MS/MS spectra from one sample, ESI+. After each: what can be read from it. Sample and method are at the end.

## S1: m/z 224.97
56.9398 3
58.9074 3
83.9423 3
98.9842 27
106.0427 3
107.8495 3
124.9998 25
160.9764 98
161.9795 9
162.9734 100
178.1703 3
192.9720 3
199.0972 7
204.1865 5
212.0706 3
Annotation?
Reads as inorganic or metal-containing ion. It comes off at 24.0 min.

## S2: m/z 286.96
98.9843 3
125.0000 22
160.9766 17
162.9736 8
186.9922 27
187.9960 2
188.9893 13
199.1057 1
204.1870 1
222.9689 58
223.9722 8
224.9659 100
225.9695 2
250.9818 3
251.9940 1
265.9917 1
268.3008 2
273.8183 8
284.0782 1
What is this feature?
Reads as inorganic or metal-containing ion. It comes off at 23.9 min.

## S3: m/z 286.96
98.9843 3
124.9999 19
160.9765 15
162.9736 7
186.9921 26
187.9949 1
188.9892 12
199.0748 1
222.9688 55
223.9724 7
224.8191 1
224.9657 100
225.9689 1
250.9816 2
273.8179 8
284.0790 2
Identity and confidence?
Reads as inorganic or metal-containing ion. It comes off at 22.6 min.

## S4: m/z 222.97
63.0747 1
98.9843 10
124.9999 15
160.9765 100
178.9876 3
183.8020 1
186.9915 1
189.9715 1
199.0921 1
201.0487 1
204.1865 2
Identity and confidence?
Reads as calcium adduct ion (CaC8H6NO2Cl+). It comes off at 23.2 min.

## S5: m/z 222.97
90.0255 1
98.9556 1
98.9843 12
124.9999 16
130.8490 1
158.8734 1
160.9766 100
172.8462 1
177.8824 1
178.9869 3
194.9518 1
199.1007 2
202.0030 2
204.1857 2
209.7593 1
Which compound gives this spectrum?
Reads as calcium adduct ion (CaC8H6NO2Cl+). It comes off at 25.4 min.

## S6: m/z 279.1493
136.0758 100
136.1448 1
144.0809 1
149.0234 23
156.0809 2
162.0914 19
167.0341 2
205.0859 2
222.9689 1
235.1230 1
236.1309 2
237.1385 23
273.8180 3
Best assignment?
No formula scored well. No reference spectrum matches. It comes off at 23.0 min.

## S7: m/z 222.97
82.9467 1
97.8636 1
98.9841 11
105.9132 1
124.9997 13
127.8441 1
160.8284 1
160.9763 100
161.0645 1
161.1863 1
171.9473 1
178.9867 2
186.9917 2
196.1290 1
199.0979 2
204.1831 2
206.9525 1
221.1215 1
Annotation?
Reads as calcium adduct ion (CaC8H6NO2Cl+). It comes off at 23.5 min.

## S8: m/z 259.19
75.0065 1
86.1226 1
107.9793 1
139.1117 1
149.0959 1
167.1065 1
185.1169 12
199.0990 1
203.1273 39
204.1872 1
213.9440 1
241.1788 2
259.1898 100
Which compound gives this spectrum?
No formula scored well. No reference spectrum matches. It comes off at 25.1 min.

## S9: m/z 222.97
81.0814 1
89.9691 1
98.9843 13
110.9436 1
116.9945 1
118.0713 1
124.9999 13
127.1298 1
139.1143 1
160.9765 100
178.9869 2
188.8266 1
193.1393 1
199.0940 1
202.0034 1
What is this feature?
Reads as calcium adduct ion (CaC8H6NO2Cl+). It comes off at 23.7 min.

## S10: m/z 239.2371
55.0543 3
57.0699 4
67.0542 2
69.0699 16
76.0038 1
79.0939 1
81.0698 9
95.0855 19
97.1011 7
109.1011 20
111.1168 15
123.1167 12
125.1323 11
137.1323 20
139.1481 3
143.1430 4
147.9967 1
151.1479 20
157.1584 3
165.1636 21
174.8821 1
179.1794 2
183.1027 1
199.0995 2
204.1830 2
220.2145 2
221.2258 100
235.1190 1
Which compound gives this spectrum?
By mass alone: 165.1636 C12H21+, 151.1479 C11H19+, 137.1323 C10H17+, 125.1323 C9H17+, 123.1167 C9H15+, 111.1168 C8H15+, 109.1011 C8H13+, 97.1011 C7H13+, 95.0855 C7H11+, 81.0698 C6H9+, 69.0699 C5H9+. No formula scored well. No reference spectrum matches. It comes off at 23.4 min.

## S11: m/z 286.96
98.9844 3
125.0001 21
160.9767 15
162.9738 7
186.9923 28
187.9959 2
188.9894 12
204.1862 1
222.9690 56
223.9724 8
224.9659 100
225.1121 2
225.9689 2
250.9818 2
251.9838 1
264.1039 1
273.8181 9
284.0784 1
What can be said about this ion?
Reads as inorganic or metal-containing ion. It comes off at 23.8 min.

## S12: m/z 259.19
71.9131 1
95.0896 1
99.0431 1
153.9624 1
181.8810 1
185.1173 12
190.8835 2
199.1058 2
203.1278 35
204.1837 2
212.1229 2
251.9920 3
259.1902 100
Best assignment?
No formula scored well. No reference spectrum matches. It comes off at 25.2 min.

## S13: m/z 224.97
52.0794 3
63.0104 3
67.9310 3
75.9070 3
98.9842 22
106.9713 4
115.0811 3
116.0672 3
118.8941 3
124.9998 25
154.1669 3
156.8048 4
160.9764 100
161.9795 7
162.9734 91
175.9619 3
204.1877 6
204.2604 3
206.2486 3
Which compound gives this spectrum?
Reads as inorganic or metal-containing ion. It comes off at 22.7 min.

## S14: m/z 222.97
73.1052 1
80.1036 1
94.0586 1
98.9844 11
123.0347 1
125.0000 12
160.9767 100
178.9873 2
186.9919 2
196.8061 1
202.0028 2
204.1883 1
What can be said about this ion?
Reads as calcium adduct ion (CaC8H6NO2Cl+). It comes off at 22.5 min.

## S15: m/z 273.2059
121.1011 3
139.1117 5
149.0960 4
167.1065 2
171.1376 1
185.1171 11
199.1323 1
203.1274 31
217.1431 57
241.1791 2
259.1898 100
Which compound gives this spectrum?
By mass alone: 139.1117 C9H15O+. No formula scored well. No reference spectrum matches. It comes off at 25.0 min.

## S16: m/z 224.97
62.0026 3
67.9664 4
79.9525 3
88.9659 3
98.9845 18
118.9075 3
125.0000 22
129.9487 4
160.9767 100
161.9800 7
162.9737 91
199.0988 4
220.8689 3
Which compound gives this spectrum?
Reads as inorganic or metal-containing ion. It comes off at 23.9 min.

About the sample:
Species named by the depositors: Bacteria
Mass spectrometer: LTQ Orbitrap
Study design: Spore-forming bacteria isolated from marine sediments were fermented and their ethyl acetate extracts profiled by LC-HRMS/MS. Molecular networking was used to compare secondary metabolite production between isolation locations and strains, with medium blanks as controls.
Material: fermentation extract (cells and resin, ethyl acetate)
Medium: ISP-2 broth with sea salt
Strain: isolate KP122
Method: LTQ Orbitrap positive mode
Data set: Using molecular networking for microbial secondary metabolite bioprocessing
